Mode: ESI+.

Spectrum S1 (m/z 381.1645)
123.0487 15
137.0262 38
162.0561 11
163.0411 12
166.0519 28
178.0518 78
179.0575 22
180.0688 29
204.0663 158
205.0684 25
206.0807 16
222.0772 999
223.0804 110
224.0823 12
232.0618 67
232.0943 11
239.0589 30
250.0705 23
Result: C18H25N2O7+; most likely C18H24N2O7 as [M+H]+. No structure assigned. Class: Carboxylic acids and derivatives. Observed at 190 s.
Peak assignments: 178.0518 = C9H8NO3+; 204.0663 = C11H10NO3+; 222.0772 = C11H12NO4+; 232.0618 = C12H10NO4+

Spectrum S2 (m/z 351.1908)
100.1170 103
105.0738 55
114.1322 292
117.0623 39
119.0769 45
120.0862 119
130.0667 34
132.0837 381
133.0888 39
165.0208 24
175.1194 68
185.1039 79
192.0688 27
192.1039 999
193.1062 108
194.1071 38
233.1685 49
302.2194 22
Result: Best ion formula, uncertain: C18H27N2O5+. A better scan would help confirm this. Observed at 212 s.

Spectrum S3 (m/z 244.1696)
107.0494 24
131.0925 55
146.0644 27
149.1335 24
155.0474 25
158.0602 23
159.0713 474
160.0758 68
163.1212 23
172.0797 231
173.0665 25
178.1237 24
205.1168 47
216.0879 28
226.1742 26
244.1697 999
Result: Best ion formula, uncertain: C16H22NO+. A better scan would help confirm this. Observed at 287 s.

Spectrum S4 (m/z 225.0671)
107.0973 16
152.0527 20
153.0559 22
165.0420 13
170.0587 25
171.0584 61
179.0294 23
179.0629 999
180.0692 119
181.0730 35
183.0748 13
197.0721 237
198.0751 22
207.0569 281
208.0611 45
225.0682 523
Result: Best ion formula, uncertain: C13H9N2O2+. A better scan would help confirm this. Observed at 250 s.

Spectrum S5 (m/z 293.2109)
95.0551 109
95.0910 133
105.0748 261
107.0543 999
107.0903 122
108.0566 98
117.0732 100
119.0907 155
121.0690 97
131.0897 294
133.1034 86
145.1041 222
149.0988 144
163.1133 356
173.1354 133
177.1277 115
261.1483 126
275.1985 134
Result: The ion is C18H29O3+. A better scan would help confirm this. Much of the strong signal is not assigned to this ion. Observed at 308 s.

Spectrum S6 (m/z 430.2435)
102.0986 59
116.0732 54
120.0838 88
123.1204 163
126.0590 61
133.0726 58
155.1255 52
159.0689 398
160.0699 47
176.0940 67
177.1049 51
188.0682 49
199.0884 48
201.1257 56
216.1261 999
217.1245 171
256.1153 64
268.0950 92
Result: The ion is C21H36NO8+. A better scan would help confirm this. Much of the strong signal is not assigned to this ion. Observed at 197 s.

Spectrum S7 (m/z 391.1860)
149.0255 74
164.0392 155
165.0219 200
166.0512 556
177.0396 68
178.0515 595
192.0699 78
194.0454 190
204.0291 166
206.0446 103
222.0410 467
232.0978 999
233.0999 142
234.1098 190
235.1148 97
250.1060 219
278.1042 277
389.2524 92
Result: Best ion formula, uncertain: C20H27N2O6+. Observed at 237 s.
Peak assignments: 166.0512 = C8H8NO3+; 177.0396 = C6H9O6+; 178.0515 = C9H8NO3+; 194.0454 = C9H8NO4+; 204.0291 = C10H6NO4+; 206.0446 = C10H8NO4+; 222.0410 = C10H8NO5+; 232.0978 = C13H14NO3+; 235.1148 = C17H15O+; 278.1042 = C14H16NO5+

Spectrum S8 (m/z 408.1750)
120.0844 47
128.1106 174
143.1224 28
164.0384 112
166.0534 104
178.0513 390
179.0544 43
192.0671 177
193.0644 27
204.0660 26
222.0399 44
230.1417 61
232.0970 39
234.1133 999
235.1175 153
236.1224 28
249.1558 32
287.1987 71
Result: C19H26N3O7+; most likely C19H25N3O7 as [M+H]+. No structure assigned. Observed at 194 s.
Chance of each structure for C19H25N3O7 [M+H]+: CC(C)CC(C(=O)NC(CCC(N)=O)C(=O)O)N1Cc2c(O)cc(O)cc2C1=O (in silico) (12%); CCC(C)C(C(=O)NC(CCC(N)=O)C(=O)O)N1Cc2c(O)cc(O)cc2C1=O (in silico) (3%); other (85%)
Peak assignments: 166.0534 = C11H6N2+•; 178.0513 = C9H8NO3+; 192.0671 = C10H10NO3+; 222.0399 = C10H8NO5+; 230.1417 = C11H20NO4+; 234.1133 = C13H16NO3+

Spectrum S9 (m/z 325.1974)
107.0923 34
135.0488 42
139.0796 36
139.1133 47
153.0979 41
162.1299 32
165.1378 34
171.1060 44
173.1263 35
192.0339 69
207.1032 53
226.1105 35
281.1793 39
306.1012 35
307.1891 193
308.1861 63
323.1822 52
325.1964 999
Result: Neutral losses: H2O to 307.1891. Low-mass fragments fit 162.1299 C11H16N+, 139.1133 C9H15O+. Observed at 271 s.

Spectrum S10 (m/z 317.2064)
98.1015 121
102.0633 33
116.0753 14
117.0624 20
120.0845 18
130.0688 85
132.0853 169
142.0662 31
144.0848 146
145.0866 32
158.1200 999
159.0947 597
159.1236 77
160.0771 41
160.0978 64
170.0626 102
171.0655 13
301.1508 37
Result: The ion is C15H29N2O5+. A better scan would help confirm this. Much of the strong signal is not assigned to this ion. Observed at 189 s.

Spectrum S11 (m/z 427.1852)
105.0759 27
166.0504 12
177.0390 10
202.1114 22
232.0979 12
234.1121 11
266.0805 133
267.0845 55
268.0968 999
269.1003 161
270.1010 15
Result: Best ion formula, uncertain: C23H27N2O6+. Observed at 242 s.
Peak assignments: 266.0805 = C13H14O6+•; 268.0968 = C16H14NO3+

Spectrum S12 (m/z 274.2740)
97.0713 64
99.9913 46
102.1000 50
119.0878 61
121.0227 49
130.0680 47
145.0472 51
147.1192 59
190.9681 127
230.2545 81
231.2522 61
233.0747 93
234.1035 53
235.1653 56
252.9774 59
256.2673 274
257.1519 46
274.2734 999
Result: Best ion formula, uncertain: C16H36NO2+. Observed at 297 s.

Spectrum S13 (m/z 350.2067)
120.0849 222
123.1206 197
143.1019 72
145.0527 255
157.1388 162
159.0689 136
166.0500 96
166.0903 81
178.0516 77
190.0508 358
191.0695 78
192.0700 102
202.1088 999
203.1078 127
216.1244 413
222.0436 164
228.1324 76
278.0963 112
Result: C18H28N3O4+; most likely C18H27N3O4 as [M+H]+. No structure assigned. A better scan would help confirm this. Observed at 187 s.
Peak assignments: 145.0527 = C9H7NO+•; 159.0689 = C10H9NO+•; 166.0500 = C8H8NO3+; 178.0516 = C9H8NO3+; 190.0508 = C10H8NO3+; 192.0700 = C13H8N2+•; 202.1088 = C9H16NO4+; 203.1078 = C13H15O2+; 216.1244 = C10H18NO4+

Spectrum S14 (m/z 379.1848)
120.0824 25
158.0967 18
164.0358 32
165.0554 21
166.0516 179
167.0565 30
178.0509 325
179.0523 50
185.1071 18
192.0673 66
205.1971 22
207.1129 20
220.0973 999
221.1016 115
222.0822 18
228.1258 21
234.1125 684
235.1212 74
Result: Formula candidates: C19H27N2O6+ (score 0.19, explains 94%). Observed at 216 s.

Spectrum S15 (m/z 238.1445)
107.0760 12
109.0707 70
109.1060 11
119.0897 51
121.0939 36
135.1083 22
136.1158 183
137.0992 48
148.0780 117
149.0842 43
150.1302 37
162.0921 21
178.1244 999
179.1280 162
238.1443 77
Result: C13H20NO3+; most likely C13H19NO3 as [M+H]+. No structure assigned. A better scan would help confirm this. Observed at 276 s.
Peak assignments: 178.1244 = C11H16NO+ loss of C2H4O2; 238.1443 = C13H20NO3+ (precursor)

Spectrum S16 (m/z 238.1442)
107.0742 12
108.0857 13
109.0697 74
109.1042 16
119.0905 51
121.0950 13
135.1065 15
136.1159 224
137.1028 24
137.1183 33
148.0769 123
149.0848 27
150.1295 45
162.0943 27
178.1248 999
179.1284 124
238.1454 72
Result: C13H20NO3+; most likely C13H19NO3 as [M+H]+. No structure assigned. A better scan would help confirm this. Observed at 282 s.
Peak assignments: 148.0769 = C9H10NO+ loss of C4H10O2; 150.1295 = C10H16N+ loss of C3H4O3; 178.1248 = C11H16NO+ loss of C2H4O2; 238.1454 = C13H20NO3+ (precursor)

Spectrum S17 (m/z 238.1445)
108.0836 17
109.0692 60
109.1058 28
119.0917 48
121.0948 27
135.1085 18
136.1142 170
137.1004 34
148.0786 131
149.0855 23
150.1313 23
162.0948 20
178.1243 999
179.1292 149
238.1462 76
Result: C13H20NO3+; most likely C13H19NO3 as [M+H]+. No structure assigned. A better scan would help confirm this. Observed at 278 s.
Peak assignments: 178.1243 = C11H16NO+ loss of C2H4O2; 238.1462 = C13H20NO3+ (precursor)

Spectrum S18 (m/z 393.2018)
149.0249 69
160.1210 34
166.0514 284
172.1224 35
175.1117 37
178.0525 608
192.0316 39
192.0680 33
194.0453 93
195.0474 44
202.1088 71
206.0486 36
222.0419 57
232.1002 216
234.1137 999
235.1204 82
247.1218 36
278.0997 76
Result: Best ion formula, uncertain: C20H29N2O6+. Observed at 231 s.
Peak assignments: 149.0249 = C8H5O3+; 166.0514 = C8H8NO3+; 194.0453 = C9H8NO4+; 202.1088 = C9H16NO4+; 222.0419 = C10H8NO5+; 234.1137 = C13H16NO3+; 235.1204 = C10H19O6+

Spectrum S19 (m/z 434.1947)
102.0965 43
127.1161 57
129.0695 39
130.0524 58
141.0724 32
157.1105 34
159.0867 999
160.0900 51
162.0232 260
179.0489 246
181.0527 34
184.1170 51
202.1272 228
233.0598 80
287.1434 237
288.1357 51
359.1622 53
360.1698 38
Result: C18H32N3O7S+; most likely C18H31N3O7S as [M+H]+. No structure assigned. Much of the strong signal is not assigned to this ion. Observed at 203 s.

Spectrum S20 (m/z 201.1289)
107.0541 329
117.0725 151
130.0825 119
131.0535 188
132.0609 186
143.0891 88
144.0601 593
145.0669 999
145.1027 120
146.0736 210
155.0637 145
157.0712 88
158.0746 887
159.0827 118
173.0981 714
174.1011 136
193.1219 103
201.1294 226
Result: Neutral losses: C2H4 to 173.0981, C3H6 to 159.0827, C4H8 to 145.0669. Low-mass fragments fit 145.1027 C11H13+. Observed at 307 s.

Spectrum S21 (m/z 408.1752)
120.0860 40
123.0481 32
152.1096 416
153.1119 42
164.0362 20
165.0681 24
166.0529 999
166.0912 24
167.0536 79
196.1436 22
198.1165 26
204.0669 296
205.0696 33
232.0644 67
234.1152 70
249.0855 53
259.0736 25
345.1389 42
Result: Best ion formula, uncertain: C19H26N3O7+. Observed at 188 s.
Peak assignments: 166.0529 = C11H6N2+•; 204.0669 = C11H10NO3+; 234.1152 = C13H16NO3+

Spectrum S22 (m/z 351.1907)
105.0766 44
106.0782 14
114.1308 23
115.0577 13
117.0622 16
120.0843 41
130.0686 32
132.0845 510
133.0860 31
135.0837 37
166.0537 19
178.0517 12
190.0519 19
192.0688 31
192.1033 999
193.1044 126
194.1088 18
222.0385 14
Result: Best ion formula, uncertain: C18H27N2O5+. A better scan would help confirm this. Observed at 211 s.
Peak assignments: 192.1033 = C11H14NO2+

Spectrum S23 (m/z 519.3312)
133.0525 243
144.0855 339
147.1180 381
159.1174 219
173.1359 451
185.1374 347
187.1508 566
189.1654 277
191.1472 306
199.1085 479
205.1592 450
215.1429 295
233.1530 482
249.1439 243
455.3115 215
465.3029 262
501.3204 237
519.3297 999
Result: Neutral losses: 3 H2O to 465.3029. Low-mass fragments fit 159.1174 C12H15+, 147.1180 C11H15+. Observed at 249 s.

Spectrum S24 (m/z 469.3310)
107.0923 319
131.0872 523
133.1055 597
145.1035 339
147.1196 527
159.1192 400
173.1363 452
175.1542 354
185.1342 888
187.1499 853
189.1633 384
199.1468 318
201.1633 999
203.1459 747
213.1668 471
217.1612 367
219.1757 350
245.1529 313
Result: Best ion formula, uncertain: C30H45O4+. Much of the strong signal is not assigned to this ion. Observed at 275 s.

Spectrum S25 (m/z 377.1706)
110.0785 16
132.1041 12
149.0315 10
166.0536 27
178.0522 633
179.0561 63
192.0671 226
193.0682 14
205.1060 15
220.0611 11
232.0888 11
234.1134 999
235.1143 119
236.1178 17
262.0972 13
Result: C19H25N2O6+; most likely C19H24N2O6 as [M+H]+. No structure assigned. Observed at 213 s.
Chance of each structure for C19H24N2O6 [M+H]+: CC(C)CC(C(=O)N1CCCC1C(=O)O)N1Cc2c(O)cc(O)cc2C1=O (in silico) (18%); other (82%)
Peak assignments: 178.0522 = C9H8NO3+; 192.0671 = C10H10NO3+; 234.1134 = C13H16NO3+

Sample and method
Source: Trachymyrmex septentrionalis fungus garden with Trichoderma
MS platform: impact
Sample metadata: extract: dichloromethane-methanol 2:1; treatment: Trichoderma sp. JKS1879; material: fungus garden
Project: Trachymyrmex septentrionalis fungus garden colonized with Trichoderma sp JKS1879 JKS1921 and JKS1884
Tags: Fungus garden, Trichoderma
